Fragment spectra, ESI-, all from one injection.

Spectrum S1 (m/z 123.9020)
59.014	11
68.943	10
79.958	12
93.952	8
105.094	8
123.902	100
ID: Reads as inorganic or metal-containing ion. Elutes at 3.3 min. Collision energy 40.

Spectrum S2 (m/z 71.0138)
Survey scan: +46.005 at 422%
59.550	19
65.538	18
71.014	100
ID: The ion is C3H3O2-. Possibly formed in the source. Elutes at 3.3 min. Collision energy 30.

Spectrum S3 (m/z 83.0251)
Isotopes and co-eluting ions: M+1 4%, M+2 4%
68.002	6	C2N2O-•
77.079	1
83.025	100	C3H3N2O- precursor
ID: Likely formula C3H4N2O ([M-H]-, ion C3H3N2O-). A better scan would help confirm this. Elutes at 3.4 min. Collision energy 40.
Possible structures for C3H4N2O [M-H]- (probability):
1,3-Dihydroimidazol-2-one, O=c1[nH]cc[nH]1, p=22%
something else, p=78%

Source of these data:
Instrument: Thermo Orbitrap Exploris 120
Preparation in this study: 25 mg colon homogenized in 80% methanol, extracted at -20°C, dried, reconstituted; HILIC (Atlantis BEH Z-HILIC) LC-MS on Orbitrap Exploris 120, negative ESI, m/z 70-1050; pooled QC.
Run details: run type: pooled QC; method: QC scan range m/z 70-160; chromatography: HILIC; Atlantis Premier BEH Z-HILIC Column (2.1 × 100 mm, 1.7 μm); material: Colon
Dataset: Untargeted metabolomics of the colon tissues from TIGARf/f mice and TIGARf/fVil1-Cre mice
